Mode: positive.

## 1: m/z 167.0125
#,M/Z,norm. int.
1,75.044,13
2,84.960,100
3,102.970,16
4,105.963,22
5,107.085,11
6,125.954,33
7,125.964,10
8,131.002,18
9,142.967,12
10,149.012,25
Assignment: Probably not a sample metabolite as such: calcium adduct ion, CaC5H7N2O2+. Confidence 0.60. Elutes at 846 s.

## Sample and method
Source: Pan troglodytes
Acquired on: Q Exactive
Preparation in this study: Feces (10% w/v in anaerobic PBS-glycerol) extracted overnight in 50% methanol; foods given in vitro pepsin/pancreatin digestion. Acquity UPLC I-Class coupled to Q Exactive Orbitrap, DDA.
Sample metadata: extract: 50% methanol; method: LC-MS/MS, Q Exactive, DDA; material: feces
Title: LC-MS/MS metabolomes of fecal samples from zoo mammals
